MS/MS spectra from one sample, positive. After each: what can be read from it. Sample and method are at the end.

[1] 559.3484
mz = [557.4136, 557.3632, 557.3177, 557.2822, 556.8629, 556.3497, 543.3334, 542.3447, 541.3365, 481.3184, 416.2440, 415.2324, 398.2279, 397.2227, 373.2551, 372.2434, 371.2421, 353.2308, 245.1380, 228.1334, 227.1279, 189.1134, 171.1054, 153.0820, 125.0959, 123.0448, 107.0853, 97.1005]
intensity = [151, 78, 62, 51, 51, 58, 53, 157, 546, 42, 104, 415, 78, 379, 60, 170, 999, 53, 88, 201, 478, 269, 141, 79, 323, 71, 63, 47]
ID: Ion formula probably C29H51O10+. Retention time: 368 s.
Peaks: 97.1005 = C7H13+; 107.0853 = C8H11+; 123.0448 = C7H7O2+; 125.0959 = C8H13O+; 189.1134 = C9H17O4+; 227.1279 = C12H19O4+; 245.1380 = C12H21O5+; 371.2421 = C20H35O6+; 397.2227 = C21H33O7+; 415.2324 = C21H35O8+; 481.3184 = C27H45O7+ (loss of C2H6O3); 541.3365 = C29H49O9+ (loss of H2O); 542.3447 = C29H50O9+•

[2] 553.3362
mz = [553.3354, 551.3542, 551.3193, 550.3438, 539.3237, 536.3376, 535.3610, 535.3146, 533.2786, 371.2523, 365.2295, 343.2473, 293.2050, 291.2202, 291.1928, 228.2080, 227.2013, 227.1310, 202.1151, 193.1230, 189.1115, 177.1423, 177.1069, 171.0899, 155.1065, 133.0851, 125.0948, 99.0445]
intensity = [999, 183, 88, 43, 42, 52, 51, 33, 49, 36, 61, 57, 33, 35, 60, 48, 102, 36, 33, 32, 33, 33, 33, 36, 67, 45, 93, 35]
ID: Ion formula probably C30H49O9+. A better scan would help confirm this. Retention time: 367 s.

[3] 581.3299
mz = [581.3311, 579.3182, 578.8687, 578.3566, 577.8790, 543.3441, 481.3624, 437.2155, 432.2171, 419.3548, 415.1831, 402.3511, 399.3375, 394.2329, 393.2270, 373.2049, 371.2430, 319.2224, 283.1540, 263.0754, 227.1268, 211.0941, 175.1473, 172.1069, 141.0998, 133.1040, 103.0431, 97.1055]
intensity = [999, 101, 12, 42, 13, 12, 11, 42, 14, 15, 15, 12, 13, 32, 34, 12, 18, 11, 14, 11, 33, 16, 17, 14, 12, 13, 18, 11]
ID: Ion formula C29H50NaO10+; adduct and structure open. A better scan would help confirm this. Retention time: 368 s.

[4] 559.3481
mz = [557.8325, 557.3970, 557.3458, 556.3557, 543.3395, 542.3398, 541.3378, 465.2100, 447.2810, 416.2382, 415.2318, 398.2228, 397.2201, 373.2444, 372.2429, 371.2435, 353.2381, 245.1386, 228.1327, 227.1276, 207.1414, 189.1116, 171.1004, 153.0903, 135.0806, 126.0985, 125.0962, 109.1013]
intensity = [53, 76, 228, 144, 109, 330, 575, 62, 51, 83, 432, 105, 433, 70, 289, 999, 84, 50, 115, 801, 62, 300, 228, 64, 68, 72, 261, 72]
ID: Ion formula probably C29H51O10+. Retention time: 369 s.
Peaks: 109.1013 = C8H13+; 125.0962 = C8H13O+; 135.0806 = C9H11O+; 153.0903 = C9H13O2+; 189.1116 = C9H17O4+; 227.1276 = C12H19O4+; 245.1386 = C12H21O5+; 371.2435 = C20H35O6+; 415.2318 = C21H35O8+; 541.3378 = C29H49O9+ (loss of H2O)

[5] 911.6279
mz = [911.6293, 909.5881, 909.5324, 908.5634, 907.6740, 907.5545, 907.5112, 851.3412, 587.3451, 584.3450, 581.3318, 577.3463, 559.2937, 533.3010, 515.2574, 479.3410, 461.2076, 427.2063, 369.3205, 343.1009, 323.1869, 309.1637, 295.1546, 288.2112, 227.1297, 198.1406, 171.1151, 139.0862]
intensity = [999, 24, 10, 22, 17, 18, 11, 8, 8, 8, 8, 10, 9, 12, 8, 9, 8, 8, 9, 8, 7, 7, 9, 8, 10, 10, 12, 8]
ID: Ion formula probably C45H92NaO16+. This ion alone may not settle the call. Retention time: 369 s.

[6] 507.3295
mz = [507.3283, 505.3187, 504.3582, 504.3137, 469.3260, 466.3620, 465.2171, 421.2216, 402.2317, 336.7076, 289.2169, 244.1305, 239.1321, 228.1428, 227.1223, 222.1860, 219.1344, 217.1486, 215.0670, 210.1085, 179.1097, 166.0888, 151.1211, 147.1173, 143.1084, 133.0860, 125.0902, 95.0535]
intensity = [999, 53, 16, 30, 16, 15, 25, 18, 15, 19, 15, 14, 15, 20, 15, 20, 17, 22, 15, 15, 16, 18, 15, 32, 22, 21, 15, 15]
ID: By mass alone: 147.1173 C11H15+, 133.0860 C6H13O3+. Possible markers: 133.0860 (polyethylene glycol unit). Formula: undetermined. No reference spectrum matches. Retention time: 376 s.

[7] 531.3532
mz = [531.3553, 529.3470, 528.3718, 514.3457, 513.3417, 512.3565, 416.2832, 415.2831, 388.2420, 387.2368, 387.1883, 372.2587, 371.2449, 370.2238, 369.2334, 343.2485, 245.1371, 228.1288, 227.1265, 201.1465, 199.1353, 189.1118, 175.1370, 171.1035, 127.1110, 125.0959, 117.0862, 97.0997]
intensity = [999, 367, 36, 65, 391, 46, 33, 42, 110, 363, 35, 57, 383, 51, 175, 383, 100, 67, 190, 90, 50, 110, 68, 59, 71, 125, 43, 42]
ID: Ion formula probably C28H51O9+. The call may need more than this one scan. Retention time: 367 s.
Peaks: 125.0959 = C8H13O+; 127.1110 = C8H15O+; 189.1118 = C9H17O4+; 343.2485 = C19H35O5+; 371.2449 = C20H35O6+; 387.2368 = C20H35O7+; 415.2831 = C26H39O4+; 513.3417 = C28H49O8+ (loss of H2O); 531.3553 = C28H51O9+ (precursor)

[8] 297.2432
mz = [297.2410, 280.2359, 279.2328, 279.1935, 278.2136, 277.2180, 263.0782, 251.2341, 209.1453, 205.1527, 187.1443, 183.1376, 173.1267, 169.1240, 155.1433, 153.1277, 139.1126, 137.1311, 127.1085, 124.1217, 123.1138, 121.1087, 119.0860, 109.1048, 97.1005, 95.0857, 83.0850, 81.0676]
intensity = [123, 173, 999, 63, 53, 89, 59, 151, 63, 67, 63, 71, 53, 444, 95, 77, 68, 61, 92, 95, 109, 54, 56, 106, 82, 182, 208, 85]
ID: Ion formula C18H33O3+; adduct and structure open. A better scan would help confirm this. Retention time: 368 s.
Peaks: 83.0850 = C6H11+; 95.0857 = C7H11+; 97.1005 = C7H13+; 119.0860 = C9H11+; 139.1126 = C9H15O+; 153.1277 = C10H17O+; 155.1433 = C10H19O+; 183.1376 = C11H19O2+; 279.2328 = C18H31O2+ (loss of H2O); 297.2410 = C18H33O3+ (precursor)

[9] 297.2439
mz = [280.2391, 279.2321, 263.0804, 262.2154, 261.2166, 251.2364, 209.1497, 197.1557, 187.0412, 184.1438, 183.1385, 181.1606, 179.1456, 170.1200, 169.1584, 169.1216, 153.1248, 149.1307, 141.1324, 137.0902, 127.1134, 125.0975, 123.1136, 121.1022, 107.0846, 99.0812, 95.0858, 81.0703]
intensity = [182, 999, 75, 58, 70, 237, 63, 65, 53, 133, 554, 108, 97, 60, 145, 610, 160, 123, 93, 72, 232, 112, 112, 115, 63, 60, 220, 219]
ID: Ion formula C18H33O3+; adduct and structure open. A better scan would help confirm this. Retention time: 370 s.
Peaks: 81.0703 = C6H9+; 95.0858 = C7H11+; 99.0812 = C6H11O+; 121.1022 = C9H13+; 169.1216 = C10H17O2+; 169.1584 = C11H21O+; 183.1385 = C11H19O2+; 251.2364 = C17H31O+ (loss of CH2O2); 279.2321 = C18H31O2+ (loss of H2O)

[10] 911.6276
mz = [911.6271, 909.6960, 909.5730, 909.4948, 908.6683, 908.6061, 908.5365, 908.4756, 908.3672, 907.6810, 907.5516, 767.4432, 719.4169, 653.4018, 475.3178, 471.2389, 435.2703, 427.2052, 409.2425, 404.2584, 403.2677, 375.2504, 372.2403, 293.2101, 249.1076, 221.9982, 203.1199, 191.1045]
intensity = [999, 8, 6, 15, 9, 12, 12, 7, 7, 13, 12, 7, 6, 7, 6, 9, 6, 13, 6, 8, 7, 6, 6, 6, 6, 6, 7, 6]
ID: Ion formula probably C45H92NaO16+. This ion alone may not settle the call. Retention time: 370 s.

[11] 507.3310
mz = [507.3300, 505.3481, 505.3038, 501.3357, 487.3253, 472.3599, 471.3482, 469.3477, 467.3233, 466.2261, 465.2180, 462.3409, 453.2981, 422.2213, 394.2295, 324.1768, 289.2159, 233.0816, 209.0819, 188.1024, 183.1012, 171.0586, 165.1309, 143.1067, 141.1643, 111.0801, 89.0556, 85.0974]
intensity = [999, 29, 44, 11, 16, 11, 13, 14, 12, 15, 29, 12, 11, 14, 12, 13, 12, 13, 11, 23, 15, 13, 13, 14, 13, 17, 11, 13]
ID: Ion formula probably C29H47O7+. A better scan would help confirm this. Retention time: 375 s.

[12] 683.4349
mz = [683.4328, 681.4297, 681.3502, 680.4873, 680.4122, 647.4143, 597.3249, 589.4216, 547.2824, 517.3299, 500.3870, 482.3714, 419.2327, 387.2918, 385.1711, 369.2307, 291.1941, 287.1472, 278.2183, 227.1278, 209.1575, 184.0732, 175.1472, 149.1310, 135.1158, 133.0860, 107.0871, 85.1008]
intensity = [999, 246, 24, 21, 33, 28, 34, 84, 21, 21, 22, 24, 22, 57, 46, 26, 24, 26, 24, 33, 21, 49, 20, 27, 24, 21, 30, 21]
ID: Losses from the precursor: 2 H2O to 647.4143. By mass alone: 133.0860 C6H13O3+, 85.1008 C6H13+. Formula: undetermined. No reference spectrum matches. Retention time: 375 s.

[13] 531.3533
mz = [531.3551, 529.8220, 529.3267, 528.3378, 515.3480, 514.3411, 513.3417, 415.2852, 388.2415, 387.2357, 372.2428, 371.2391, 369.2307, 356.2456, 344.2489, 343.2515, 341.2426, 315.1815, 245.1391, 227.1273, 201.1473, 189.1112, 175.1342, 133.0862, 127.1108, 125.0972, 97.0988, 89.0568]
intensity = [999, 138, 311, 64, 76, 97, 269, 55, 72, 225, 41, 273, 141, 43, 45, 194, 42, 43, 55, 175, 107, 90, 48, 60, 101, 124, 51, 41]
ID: By mass alone: 133.0862 C6H13O3+. Possible markers: 133.0862 (polyethylene glycol unit). Formula: undetermined. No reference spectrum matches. Retention time: 368 s.

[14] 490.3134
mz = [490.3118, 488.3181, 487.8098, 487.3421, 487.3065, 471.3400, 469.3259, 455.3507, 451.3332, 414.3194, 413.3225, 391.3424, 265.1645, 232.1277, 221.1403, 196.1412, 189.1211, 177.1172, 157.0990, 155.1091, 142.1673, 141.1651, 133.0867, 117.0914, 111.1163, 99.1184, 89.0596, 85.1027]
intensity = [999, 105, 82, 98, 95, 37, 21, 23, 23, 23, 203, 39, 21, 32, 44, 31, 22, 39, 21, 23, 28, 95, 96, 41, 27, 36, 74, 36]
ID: By mass alone: 133.0867 C6H13O3+, 117.0914 C6H13O2+, 111.1163 C8H15+, 89.0596 C4H9O2+. Possible markers: 133.0867 (polyethylene glycol unit), 89.0596 (polyethylene glycol unit). Formula: undetermined. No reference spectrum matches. Retention time: 376 s.

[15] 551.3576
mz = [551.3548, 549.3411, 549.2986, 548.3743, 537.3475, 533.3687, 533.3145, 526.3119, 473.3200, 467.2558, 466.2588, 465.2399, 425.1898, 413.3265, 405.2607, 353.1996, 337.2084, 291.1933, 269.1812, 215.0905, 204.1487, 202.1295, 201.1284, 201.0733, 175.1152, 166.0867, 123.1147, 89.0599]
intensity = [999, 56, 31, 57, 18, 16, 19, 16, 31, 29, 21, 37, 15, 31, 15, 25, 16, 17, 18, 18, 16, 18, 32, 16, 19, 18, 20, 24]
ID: Ion formula probably C29H52NaO8+. This ion alone may not settle the call. Retention time: 374 s.

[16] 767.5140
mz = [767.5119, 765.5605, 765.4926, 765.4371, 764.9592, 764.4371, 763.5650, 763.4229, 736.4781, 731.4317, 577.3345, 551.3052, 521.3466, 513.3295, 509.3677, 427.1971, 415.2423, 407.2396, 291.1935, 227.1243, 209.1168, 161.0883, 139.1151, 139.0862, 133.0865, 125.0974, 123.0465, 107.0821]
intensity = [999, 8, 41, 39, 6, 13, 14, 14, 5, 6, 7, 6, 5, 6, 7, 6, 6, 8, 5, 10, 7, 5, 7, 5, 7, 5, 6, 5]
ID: Ion formula probably C37H76NaO14+. This ion alone may not settle the call. Retention time: 361 s.

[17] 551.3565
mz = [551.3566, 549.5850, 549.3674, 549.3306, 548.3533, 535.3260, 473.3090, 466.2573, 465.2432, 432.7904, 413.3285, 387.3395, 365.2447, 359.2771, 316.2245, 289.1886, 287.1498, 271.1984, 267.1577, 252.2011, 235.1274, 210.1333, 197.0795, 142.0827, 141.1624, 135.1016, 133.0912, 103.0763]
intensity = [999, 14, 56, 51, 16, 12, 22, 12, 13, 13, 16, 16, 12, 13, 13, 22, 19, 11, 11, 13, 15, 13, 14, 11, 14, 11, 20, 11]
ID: Ion formula probably C29H52NaO8+. This ion alone may not settle the call. Retention time: 375 s.

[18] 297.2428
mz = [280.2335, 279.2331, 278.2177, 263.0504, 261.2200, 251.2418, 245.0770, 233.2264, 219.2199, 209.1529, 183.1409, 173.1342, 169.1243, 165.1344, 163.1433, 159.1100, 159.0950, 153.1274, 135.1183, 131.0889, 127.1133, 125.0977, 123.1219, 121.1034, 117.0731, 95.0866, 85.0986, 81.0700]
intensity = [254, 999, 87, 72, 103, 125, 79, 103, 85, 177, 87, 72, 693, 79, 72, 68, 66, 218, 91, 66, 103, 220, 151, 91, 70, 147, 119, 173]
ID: Ion formula C18H33O3+; adduct and structure open. Retention time: 369 s.

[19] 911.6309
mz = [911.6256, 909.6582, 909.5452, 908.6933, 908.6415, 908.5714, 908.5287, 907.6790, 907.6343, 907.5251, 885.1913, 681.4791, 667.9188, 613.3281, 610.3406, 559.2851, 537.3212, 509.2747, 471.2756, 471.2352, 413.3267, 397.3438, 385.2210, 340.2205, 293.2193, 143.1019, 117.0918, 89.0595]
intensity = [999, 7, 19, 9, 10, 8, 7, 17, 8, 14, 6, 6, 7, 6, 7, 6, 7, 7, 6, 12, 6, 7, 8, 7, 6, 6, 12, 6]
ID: Ion formula C45H92NaO16+; adduct and structure open. This ion alone may not settle the call. Retention time: 372 s.
